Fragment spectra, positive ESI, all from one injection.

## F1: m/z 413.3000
MAIN PEAKS | 116.0342 [C4H6NO3+], 145.0609 [C5H9N2O3+], 324.3276
OTHER PEAKS | 72.0810 [C4H10N+], 84.0810 [C5H10N+], 325.3307, 413.3021 [C22H41N2O5+ (precursor)]
What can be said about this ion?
Tentative composition C22H41N2O5+. A better scan would help confirm this. Elutes at 6.3 min.

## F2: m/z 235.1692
MAIN PEAKS | 57.0704 [C4H9+], 179.1071 [C11H15O2+], 235.1695 [C15H23O2+ (precursor)]
OTHER PEAKS | 65.9846, 95.0633, 178.9682, 180.1094, 193.9300
What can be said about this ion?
Tentatively 3,5-Ditert-butyl-4-hydroxybenzaldehyde, CC(C)(C)c1cc(C=O)cc(C(C)(C)C)c1O (C15H22O2, [M+H]+). Elutes at 6.3 min.
Structure candidates for C15H22O2 [M+H]+, most likely first: 3,5-Ditert-butyl-4-hydroxybenzaldehyde, CC(C)(C)c1cc(C=O)cc(C(C)(C)C)c1O, p=69% | 3,5-Di-tert-butylsalicylaldehyde, CC(C)(C)c1cc(C=O)c(O)c(C(C)(C)C)c1, p=19% | 3,5-Di-tert-butylbenzoic acid, CC(C)(C)c1cc(C(=O)O)cc(C(C)(C)C)c1, p=3% | something else, p=9%

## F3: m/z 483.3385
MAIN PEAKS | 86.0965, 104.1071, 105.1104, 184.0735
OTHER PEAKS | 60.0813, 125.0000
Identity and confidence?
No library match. No confident formula. By mass alone: 104.1071 C5H14NO+, 86.0965 C5H12N+. Commonly read as 104.1071 (choline), though other structures fit. Elutes at 6.3 min.

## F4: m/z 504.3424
MAIN PEAKS | 86.0966 [C5H12N+], 104.1071 [C5H14NO+], 445.2694 [C21H43NaO6P+], 504.3426 [C24H52NNaO6P+ (precursor)]
OTHER PEAKS | 146.9820 [C2H5NaO4P+], 446.2734
What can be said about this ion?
Tentatively the lipid LPC O-16:0 (C24H52NO6P, [M+Na]+). Elutes at 6.4 min.

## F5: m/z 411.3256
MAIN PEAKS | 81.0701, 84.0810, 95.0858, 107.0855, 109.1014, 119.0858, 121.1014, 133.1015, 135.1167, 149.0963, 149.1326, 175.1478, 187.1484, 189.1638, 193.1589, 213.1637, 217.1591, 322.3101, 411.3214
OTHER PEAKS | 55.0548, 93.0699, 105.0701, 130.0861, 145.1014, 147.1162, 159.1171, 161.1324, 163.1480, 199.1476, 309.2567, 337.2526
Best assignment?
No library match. No confident formula. By mass alone: 161.1324 C12H17+, 159.1171 C12H15+, 149.1326 C11H17+, 149.0963 C10H13O+, 145.1014 C11H13+, 135.1167 C10H15+, 133.1015 C10H13+, 121.1014 C9H13+, 119.0858 C9H11+, 109.1014 C8H13+, 107.0855 C8H11+, 105.0701 C8H9+, 95.0858 C7H11+, 84.0810 C5H10N+, 81.0701 C6H9+, 55.0548 C4H7+. Commonly read as 84.0810 (lysine or pipecolate immonium), though other structures fit. Elutes at 6.4 min.

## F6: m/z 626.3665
MAIN PEAKS | 62.0605 [C2H8NO+], 84.0810 [C5H10N+], 86.0602 [C4H8NO+], 207.0060 [C6H8O6P+], 286.0691 [C8H17NO8P+], 292.2999 [C20H38N+], 310.3098 [C20H40NO+], 390.2772 [C20H41NO4P+], 534.3201 [C26H49NO8P+]
OTHER PEAKS | 81.0701 [C6H9+], 95.0858 [C7H11+], 98.9842 [H4O4P+], 109.0286 [C6H5O2+], 293.3032
What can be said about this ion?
Tentative composition C29H57NO11P+. Elutes at 6.4 min.

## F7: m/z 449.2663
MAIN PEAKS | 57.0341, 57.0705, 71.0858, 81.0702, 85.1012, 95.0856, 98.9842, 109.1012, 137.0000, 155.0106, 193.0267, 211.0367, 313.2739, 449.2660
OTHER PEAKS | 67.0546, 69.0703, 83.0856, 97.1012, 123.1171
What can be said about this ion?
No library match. Ranked ion formulas (unconfirmed): C22H42O7P+ (score 0.35, explains 98%). By mass alone: 109.1012 C8H13+, 97.1012 C7H13+, 95.0856 C7H11+, 85.1012 C6H13+, 83.0856 C6H11+, 81.0702 C6H9+, 71.0858 C5H11+, 67.0546 C5H7+, 57.0705 C4H9+, 57.0341 C3H5O+. Elutes at 6.4 min.

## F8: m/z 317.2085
MAIN PEAKS | 60.0448, 98.9842, 109.0286 [C6H5O2+], 173.0210, 207.0056, 317.2089 [C18H30NaO3+ (precursor)]
OTHER PEAKS | 59.0515, 81.0336 [C5H5O+], 89.0589, 97.0286 [C5H5O2+], 127.0392 [C6H7O3+], 171.0056, 298.3106, 299.3133
Identity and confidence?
Likely formula C18H30O3 ([M+Na]+, ion C18H30NaO3+). This ion alone may not settle the call. Elutes at 6.4 min.

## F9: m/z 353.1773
MAIN PEAKS | 72.0811 [C4H10N+], 333.1508, 335.1667 [C20H20FN4+], 336.3257, 353.1778 [C20H22FN4O+ (precursor)]
OTHER PEAKS | 255.0675 [C13H8FN4O+], 331.1358, 336.1695, 351.1604
Identity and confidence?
Likely formula C20H21FN4O ([M+H]+, ion C20H22FN4O+). A better scan would help confirm this. Elutes at 6.5 min.

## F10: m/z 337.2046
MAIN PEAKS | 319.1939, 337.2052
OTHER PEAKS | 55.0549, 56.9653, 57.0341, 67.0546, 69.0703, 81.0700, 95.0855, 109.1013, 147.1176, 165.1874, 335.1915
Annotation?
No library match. Ranked ion formulas (unconfirmed): C16H33O5S+ (score 0.29, explains 77%). Neutral losses: H2O to 319.1939. By mass alone: 147.1176 C11H15+, 109.1013 C8H13+, 95.0855 C7H11+, 81.0700 C6H9+, 69.0703 C5H9+, 67.0546 C5H7+, 57.0341 C3H5O+. Elutes at 6.5 min.

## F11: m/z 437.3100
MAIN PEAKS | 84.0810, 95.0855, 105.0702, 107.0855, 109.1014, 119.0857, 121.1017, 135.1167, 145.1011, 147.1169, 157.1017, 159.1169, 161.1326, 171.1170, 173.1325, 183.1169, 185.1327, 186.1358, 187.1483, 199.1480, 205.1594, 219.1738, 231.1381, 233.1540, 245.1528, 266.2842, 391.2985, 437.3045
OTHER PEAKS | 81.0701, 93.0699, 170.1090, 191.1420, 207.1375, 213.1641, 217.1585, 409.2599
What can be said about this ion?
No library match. No confident formula. By mass alone: 173.1325 C13H17+, 171.1170 C13H15+, 161.1326 C12H17+, 159.1169 C12H15+, 157.1017 C12H13+, 147.1169 C11H15+, 145.1011 C11H13+, 135.1167 C10H15+, 121.1017 C9H13+, 119.0857 C9H11+, 109.1014 C8H13+, 107.0855 C8H11+, 105.0702 C8H9+, 95.0855 C7H11+, 93.0699 C7H9+, 84.0810 C5H10N+, 81.0701 C6H9+. Elutes at 6.5 min.

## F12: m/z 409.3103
MAIN PEAKS | 55.0547 [C4H7+], 81.0700 [C6H9+], 83.0494 [C5H7O+], 149.0962 [C10H13O+], 161.1329 [C12H17+], 409.3083 [C28H41O2+ (precursor)]
OTHER PEAKS | 79.0546 [C6H7+], 95.0854 [C7H11+], 104.9933, 107.0855 [C8H11+], 109.1016 [C8H13+], 110.9083, 119.0859 [C9H11+], 121.1012 [C9H13+], 128.0450, 133.1015 [C10H13+], 147.1166 [C11H15+], 173.1326 [C13H17+], 187.1489 [C14H19+], 259.7400, 295.2038, 325.2527 [C23H33O+]
Best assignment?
Tentative composition C28H41O2+. Elutes at 6.5 min.

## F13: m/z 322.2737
MAIN PEAKS | 62.0605 [C2H8NO+], 81.0701 [C6H9+], 95.0854 [C7H11+], 322.2748 [C20H36NO2+ (precursor)]
OTHER PEAKS | 67.0546 [C5H7+], 93.0698 [C7H9+], 109.1012 [C8H13+]
Best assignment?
Tentatively the lipid NAE 18:3 (C20H35NO2, [M+H]+). Elutes at 6.5 min.

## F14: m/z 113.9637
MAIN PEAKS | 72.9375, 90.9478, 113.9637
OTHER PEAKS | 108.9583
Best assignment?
Reads as iron adduct ion (FeC2H4NO+). Elutes at 6.6 min.

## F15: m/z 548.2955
MAIN PEAKS | 71.0861 [C5H11+], 104.1071 [C5H14NO+], 120.9661, 184.0732, 207.9985 [C3H8NNaO6P+], 341.3064 [C21H41O3+]
OTHER PEAKS | 55.0670, 110.0209 [C3H5NNaO2+], 186.1403, 420.1815, 446.7292, 473.8307, 502.1597
Best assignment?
Probably LPS 18:0, C24H48NO9P, as [M+Na]+. Elutes at 6.6 min.

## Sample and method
Sample origin: Mus musculus
Mass spectrometer: Q Exactive
Preparation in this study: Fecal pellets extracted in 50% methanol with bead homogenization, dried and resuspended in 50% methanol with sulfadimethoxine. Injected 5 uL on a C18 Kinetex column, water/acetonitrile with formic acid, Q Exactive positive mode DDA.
Material: feces
Setting: normal light:dark cycle
Treatment: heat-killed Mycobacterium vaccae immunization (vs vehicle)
Time: day -1
Strain: C57BL/6N
Latitude and longitude as deposited: 40.10 N, 107.25 W
Method: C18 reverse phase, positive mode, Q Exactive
Social defeat: SD
Project: ONR Primary - Stool
Tags: GNPS, stool, sleep, metabolomics
MassIVE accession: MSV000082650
